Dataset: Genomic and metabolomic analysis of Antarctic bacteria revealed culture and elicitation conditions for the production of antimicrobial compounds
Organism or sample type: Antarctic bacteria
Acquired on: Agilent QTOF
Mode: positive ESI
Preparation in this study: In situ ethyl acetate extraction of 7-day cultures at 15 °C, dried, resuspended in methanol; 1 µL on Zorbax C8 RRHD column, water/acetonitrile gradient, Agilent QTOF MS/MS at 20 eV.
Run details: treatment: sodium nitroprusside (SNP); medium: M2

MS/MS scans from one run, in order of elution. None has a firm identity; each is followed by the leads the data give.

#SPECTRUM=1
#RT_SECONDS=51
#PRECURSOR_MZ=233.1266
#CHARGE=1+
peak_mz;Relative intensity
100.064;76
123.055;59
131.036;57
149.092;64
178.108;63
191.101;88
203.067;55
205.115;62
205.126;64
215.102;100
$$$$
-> No annotation.

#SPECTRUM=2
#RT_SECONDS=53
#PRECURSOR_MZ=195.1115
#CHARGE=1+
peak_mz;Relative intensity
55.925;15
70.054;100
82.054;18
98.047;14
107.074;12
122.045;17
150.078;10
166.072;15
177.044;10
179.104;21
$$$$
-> C10H15N2O2+; most likely C10H14N2O2 as [M+H]+. No structure assigned. This scan alone may not settle the call.
Chance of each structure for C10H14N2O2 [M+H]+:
- O=C1C2CCCN2C(=O)C2CCCN12 (31%)
- other (69%)

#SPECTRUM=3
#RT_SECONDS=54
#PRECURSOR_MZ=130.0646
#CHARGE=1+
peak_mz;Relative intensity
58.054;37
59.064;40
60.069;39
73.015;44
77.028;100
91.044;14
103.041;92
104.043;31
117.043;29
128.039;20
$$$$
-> Composition C9H8N+; not identified further. This scan alone may not settle the call.

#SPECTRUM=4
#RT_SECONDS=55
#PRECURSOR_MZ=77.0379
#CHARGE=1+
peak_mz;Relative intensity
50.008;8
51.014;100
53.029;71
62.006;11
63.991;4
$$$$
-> Best ion formula, uncertain: C6H5+. This scan alone may not settle the call. Some main peaks are unassigned, so the spectrum may be mixed.

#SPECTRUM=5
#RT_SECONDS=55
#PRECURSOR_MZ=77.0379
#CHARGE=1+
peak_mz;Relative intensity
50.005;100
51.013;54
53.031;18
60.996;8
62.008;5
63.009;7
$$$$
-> Best ion formula, uncertain: C6H5+. This scan alone may not settle the call. Some main peaks are unassigned, so the spectrum may be mixed.

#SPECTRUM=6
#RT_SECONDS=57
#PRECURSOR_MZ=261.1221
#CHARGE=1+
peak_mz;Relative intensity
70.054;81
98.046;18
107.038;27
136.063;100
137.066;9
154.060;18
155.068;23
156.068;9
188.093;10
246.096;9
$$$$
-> Composition C14H17N2O3+; not identified further. This scan alone may not settle the call. Some main peaks are unassigned, so the spectrum may be mixed.

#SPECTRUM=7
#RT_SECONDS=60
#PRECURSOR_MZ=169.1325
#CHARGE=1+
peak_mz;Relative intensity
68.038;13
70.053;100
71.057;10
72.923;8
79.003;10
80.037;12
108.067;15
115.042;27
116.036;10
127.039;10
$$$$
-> Best ion formula, uncertain: C9H17N2O+.

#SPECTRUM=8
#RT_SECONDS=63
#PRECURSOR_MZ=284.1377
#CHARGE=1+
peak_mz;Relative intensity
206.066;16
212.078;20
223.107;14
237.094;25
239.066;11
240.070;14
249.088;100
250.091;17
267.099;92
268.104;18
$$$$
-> Best ion formula, uncertain: C16H18N3O2+.
